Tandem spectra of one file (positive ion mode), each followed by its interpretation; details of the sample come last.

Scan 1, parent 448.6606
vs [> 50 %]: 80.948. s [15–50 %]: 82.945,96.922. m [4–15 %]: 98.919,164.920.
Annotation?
Likely inorganic or metal-containing ion. Elutes at 46 s.

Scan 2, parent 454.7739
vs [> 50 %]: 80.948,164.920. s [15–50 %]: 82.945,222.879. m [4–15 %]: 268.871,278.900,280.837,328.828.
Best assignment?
Likely inorganic or metal-containing ion. Elutes at 46 s.

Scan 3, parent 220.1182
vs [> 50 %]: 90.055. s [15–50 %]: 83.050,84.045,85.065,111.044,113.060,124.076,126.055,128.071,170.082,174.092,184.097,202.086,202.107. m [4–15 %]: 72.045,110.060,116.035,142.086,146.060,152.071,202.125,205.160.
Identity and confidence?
Likely pantothenic acid, CC(C)(CO)C(O)C(=O)NCCC(=O)O (C9H17NO5, [M+H]+). Elutes at 82 s.
Peak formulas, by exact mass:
  72.045: C3H6NO+ (loss of C6H12O4)
  83.050: C5H7O+ (loss of C4H11NO4)
  84.045: C4H6NO+ (loss of C5H12O4)
  85.065: C5H9O+ (loss of C4H9NO4)
  90.055: C3H8NO2+ (loss of C6H10O3)
  110.060: C6H8NO+ (loss of C3H10O4)
  111.044: C6H7O2+ (loss of C3H11NO3)
  113.060: C6H9O2+ (loss of C3H9NO3)
  116.035: C4H6NO3+ (*C(=O)NCCC(=O)O)
  124.076: C7H10NO+ (loss of C2H8O4)
  126.055: C6H8NO2+ (loss of C3H10O3)
  128.071: C6H10NO2+ (loss of C3H8O3)
  142.086: C7H12NO2+ (loss of C2H6O3)
  152.071: C8H10NO2+ (loss of CH8O3)
  170.082: C8H12NO3+ (loss of CH6O2)
  184.097: C9H14NO3+ (loss of 2 H2O)
Possible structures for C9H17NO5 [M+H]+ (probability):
  0.77 pantothenic acid, CC(C)(CO)C(O)C(=O)NCCC(=O)O
  0.23 something else

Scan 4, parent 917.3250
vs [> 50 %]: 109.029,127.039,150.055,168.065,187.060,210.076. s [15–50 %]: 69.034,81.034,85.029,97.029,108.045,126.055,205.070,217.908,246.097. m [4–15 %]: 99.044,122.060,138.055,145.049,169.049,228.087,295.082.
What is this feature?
Likely formula C36H56N2O25 ([M+H]+, ion C36H57N2O25+). Elutes at 122 s.
Peak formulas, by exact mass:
  69.034: C4H5O+
  81.034: C5H5O+
  85.029: C4H5O2+
  97.029: C5H5O2+
  99.044: C5H7O2+
  108.045: C6H6NO+
  109.029: C6H5O2+
  122.060: C7H8NO+
  126.055: C6H8NO2+
  127.039: C6H7O3+
  138.055: C7H8NO2+
  145.049: C6H9O4+
  150.055: C8H8NO2+
  168.065: C8H10NO3+
  169.049: C8H9O4+
  187.060: C8H11O5+
  210.076: C10H12NO4+
  228.087: C10H14NO5+
  295.082: C14H15O7+

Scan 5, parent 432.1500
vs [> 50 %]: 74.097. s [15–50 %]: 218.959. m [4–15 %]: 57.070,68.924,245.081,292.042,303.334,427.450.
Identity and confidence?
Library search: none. No confident formula. Low-mass fragments fit 74.097 C4H12N+, 57.070 C4H9+. Elutes at 124 s.

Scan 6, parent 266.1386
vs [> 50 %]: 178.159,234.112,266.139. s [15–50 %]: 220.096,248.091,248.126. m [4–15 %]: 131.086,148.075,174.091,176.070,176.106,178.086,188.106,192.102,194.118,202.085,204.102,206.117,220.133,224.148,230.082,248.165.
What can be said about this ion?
Ion formula C14H20NO4+; adduct and structure open. This scan alone may not settle the call. Elutes at 135 s.
Peak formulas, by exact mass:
  131.086: C10H11+ (loss of C4H9NO4)
  148.075: C9H10NO+ (loss of C5H10O3)
  176.070: C10H10NO2+ (loss of C4H10O2)
  178.159: C12H20N+ (loss of C2O4)
  192.102: C11H14NO2+ (loss of C3H6O2)
  194.118: C11H16NO2+ (loss of C3H4O2)
  204.102: C12H14NO2+ (loss of C2H6O2)
  220.133: C13H18NO2+ (loss of CH2O2)
  234.112: C13H16NO3+ (loss of CH4O)
  266.139: precursor

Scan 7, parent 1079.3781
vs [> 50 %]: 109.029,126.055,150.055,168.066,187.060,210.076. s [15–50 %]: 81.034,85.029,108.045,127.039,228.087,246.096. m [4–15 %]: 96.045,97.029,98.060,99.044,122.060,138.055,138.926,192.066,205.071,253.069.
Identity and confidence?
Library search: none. No confident formula. Low-mass fragments fit 168.066 C8H10NO3+, 150.055 C8H8NO2+, 138.055 C7H8NO2+, 127.039 C6H7O3+, 126.055 C6H8NO2+, 122.060 C7H8NO+, 109.029 C6H5O2+, 108.045 C6H6NO+, 99.044 C5H7O2+, 98.060 C5H8NO+, 97.029 C5H5O2+, 96.045 C5H6NO+, 85.029 C4H5O2+, 81.034 C5H5O+. Elutes at 141 s.

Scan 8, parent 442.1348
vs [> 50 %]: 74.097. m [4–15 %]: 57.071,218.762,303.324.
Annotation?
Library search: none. Tentative formulas, best first: C19H24NO11+ (score 0.59, explains 44%); C23H25ClN3O2S+ (score 0.39, explains 54%). Low-mass fragments fit 74.097 C4H12N+. Elutes at 141 s.

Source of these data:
Source given for the study: environmental samples
Mass spectrometer: Q Exactive HF
Preparation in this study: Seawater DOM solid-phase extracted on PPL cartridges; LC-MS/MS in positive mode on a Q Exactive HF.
Setting: ocean cast 43
Method: LC-MS/MS positive mode, Q Exactive HF
Extract: PPL solid-phase extraction
Material: seawater dissolved organic matter
Study: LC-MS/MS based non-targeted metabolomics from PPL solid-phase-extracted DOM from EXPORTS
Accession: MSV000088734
